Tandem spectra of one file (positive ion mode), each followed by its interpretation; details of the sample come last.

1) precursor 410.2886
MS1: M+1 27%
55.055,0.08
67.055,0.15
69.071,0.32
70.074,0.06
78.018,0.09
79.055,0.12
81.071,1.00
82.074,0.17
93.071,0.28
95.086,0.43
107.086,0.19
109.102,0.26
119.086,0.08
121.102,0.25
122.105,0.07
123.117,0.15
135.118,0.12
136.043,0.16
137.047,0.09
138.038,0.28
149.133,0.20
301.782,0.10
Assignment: Small ions: 137.047 C5H5N4O+, 135.118 C10H15+, 123.117 C9H15+, 121.102 C9H13+, 119.086 C9H11+, 109.102 C8H13+, 107.086 C8H11+, 95.086 C7H11+, 93.071 C7H9+, 81.071 C6H9+, 79.055 C6H7+, 69.071 C5H9+. RT 2.6 min. Collision energy 40.

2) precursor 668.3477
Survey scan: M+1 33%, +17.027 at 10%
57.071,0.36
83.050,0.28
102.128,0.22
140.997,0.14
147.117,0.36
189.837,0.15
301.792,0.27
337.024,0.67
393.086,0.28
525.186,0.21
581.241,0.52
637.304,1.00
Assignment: Small ions: 147.117 C11H15+, 102.128 C6H16N+, 83.050 C5H7O+. RT 2.6 min. Collision energy 40.

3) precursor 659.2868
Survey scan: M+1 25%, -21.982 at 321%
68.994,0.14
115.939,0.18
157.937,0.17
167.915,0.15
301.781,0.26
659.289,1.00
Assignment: Ion formula probably C33H50NaO8P2+. This ion alone may not settle the call. RT 2.6 min. Collision energy 40.

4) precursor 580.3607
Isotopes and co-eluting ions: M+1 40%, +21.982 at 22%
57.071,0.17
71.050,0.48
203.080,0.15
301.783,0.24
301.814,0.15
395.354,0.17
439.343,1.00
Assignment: Tentatively the lipid PE 23:1;O (C28H54NO9P, [M+H]+). RT 2.7 min. Collision energy 40.
Peaks: 439.343: C26H47O5+ (loss of C2H8NO4P); 395.354: C25H47O3+ (loss of C3H8NO6P); 71.050: C4H7O+; 57.071: C4H9+

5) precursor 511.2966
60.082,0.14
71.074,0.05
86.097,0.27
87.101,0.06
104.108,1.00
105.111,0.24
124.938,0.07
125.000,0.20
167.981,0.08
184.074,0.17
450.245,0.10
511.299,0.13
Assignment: Small ions: 104.108 C5H14NO+, 86.097 C5H12N+. The spectrum may be mixed. RT 2.7 min. Collision energy 40.

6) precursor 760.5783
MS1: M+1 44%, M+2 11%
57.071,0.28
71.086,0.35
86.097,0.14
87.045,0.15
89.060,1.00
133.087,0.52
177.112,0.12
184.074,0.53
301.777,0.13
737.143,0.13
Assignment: Small ions: 133.087 C6H13O3+, 89.060 C4H9O2+, 87.045 C4H7O2+, 86.097 C5H12N+, 71.086 C5H11+. RT 2.7 min. Collision energy 40.

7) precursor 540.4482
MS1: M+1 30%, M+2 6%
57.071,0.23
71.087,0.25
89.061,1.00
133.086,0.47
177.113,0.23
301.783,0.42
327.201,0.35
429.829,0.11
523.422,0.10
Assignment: Tentatively CCCCCCCCCCCCCCOCCOCCOCCOCCOCCOCCOCCO or a related isomer (C28H58O8, [M+NH4]+). RT 2.8 min. Collision energy 40.
Peaks: 71.087: C5H11+; 57.071: C4H9+
Candidates for C28H58O8 [M+NH4]+, with the chance of each: CCCCCCCCCCCCCCOCCOCCOCCOCCOCCOCCOCCO (58%); something else (42%)

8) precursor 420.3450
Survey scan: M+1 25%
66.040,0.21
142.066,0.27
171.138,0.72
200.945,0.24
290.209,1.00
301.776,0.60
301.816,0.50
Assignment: Ion formula probably C24H47NNaO3+. This ion alone may not settle the call. RT 2.8 min. Collision energy 40.

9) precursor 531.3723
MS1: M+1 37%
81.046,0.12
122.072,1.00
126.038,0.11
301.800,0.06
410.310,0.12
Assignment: Small ions: 122.072 C6H8N3+, 81.046 C4H5N2+. RT 2.8 min. Collision energy 40.

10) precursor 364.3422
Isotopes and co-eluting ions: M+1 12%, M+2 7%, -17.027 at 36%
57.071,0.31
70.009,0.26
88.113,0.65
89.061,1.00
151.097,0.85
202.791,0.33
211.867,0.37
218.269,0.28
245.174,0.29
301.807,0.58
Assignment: Ion formula probably C20H46NO4+. RT 2.9 min. Collision energy 40.
Peaks: 151.097: C6H15O4+; 57.071: C4H9+

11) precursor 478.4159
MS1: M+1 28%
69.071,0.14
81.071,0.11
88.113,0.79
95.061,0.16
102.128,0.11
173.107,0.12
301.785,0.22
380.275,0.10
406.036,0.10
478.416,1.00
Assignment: Ranked ion formulas (unconfirmed): C32H52N3+ (score 0.64, explains 62%). If C32H52N3+: fragment formulas: 102.128 C6H16N+, 95.061 C5H7N2+, 88.113 C5H14N+, 81.071 C6H9+, 69.071 C5H9+. RT 2.9 min. Collision energy 40.

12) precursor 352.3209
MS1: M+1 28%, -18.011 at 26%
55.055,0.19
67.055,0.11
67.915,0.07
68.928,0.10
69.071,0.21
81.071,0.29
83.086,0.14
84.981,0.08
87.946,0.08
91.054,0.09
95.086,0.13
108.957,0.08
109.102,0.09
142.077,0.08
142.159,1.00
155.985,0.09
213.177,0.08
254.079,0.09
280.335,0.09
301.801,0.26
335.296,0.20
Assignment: Ion formula probably C22H42NO2+. RT 3.0 min. Collision energy 40.
Peaks: 335.296: C22H39O2+ (loss of NH3); 142.159: C9H20N+; 109.102: C8H13+; 95.086: C7H11+; 91.054: C7H7+; 83.086: C6H11+; 81.071: C6H9+; 69.071: C5H9+; 67.055: C5H7+; 55.055: C4H7+

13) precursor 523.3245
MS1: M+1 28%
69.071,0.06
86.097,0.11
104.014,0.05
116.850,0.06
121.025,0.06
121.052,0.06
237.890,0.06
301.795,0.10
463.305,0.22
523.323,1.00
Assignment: Small ions: 121.052 C5H5N4+, 86.097 C5H12N+, 69.071 C5H9+. RT 3.0 min. Collision energy 40.

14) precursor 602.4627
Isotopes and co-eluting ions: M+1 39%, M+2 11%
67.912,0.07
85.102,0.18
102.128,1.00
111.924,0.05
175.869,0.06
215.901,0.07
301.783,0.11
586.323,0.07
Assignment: Small ions: 102.128 C6H16N+. Ranked ion formulas (unconfirmed): C33H64NO8+ (score 0.14, explains 33%). RT 3.0 min. Collision energy 40.

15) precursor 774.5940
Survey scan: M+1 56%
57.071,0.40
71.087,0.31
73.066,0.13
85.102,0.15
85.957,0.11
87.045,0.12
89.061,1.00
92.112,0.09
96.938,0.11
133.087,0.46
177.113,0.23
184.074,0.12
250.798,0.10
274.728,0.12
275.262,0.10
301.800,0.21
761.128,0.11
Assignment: Tentatively CCCCCCCCCCCCCCCOCCOCCOCCOCCOCCOCCOCCOCCOCCOCCOCCOCCO or a related isomer (C39H80O13, [M+NH4]+). RT 3.1 min. Collision energy 40.
Peaks: 275.262: C19H33N+•; 184.074: C9H12O4+•; 177.113: C8H17O4+; 133.087: C6H13O3+; 89.061: C4H9O2+; 87.045: C4H7O2+; 85.102: C6H13+; 73.066: C4H9O+; 71.087: C5H11+; 57.071: C4H9+
Candidates for C39H80O13 [M+NH4]+, with the chance of each: CCCCCCCCCCCCCCCOCCOCCOCCOCCOCCOCCOCCOCCOCCOCCOCCOCCO (54%); something else (46%)

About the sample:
Organism: Homo sapiens; Rickettsia parkeri
Instrument: Thermo Q Exactive HF hybrid Orbitrap
Sample: material: A549 cells; treatment: Rickettsia parkeri infection; strain: A549; time: 4 days
Study: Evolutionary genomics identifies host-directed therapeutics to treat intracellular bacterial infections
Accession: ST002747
